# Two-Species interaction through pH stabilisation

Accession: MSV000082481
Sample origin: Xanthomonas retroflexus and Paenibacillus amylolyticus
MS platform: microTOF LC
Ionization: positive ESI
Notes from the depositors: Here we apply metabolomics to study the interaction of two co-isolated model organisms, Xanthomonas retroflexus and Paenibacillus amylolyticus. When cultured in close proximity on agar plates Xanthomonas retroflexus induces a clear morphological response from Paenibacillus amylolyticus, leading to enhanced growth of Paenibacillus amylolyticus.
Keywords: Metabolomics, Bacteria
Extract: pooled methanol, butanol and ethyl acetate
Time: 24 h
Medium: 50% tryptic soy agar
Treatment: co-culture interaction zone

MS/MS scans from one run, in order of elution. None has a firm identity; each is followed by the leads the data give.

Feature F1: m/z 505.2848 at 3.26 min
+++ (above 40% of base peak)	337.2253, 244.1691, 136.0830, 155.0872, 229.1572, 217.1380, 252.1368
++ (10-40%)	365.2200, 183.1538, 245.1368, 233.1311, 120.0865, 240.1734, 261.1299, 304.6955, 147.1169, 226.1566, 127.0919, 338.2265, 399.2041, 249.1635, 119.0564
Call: Ion C25H38N5O6+, likely [M+H]+ of C25H37N5O6; structure open. What was isolated is the M+1 isotope of that ion.

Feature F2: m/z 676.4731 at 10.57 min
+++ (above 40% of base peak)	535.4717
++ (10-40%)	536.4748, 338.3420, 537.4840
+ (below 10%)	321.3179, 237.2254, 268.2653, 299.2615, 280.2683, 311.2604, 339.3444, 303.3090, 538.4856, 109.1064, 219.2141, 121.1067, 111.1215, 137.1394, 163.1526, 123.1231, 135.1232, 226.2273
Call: Best ion formula, uncertain: C36H69NO8P+.

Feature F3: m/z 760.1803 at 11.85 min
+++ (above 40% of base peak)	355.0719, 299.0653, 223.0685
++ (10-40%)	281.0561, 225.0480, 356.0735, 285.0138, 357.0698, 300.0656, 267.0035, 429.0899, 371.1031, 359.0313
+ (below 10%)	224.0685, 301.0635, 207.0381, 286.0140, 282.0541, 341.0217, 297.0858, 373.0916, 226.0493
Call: Reads as siloxane background ion. This scan alone may not settle the call.

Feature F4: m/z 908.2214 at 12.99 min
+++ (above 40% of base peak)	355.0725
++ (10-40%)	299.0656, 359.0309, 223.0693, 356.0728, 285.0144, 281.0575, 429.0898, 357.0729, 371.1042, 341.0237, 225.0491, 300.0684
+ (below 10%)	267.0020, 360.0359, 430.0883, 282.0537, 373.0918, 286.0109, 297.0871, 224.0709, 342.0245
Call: Reads as siloxane background ion.

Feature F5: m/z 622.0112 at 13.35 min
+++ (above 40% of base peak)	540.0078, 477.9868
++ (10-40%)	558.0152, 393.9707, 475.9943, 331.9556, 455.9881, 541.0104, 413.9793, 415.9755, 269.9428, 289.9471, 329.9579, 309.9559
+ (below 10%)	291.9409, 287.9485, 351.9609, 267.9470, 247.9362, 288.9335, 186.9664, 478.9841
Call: Reads as inorganic or metal-containing ion. This scan alone may not settle the call.

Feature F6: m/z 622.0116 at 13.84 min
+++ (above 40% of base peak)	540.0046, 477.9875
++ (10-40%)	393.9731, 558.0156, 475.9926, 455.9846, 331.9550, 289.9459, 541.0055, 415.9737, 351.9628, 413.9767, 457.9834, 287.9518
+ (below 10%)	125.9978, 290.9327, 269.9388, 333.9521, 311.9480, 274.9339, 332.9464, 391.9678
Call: Reads as inorganic or metal-containing ion. This scan alone may not settle the call.
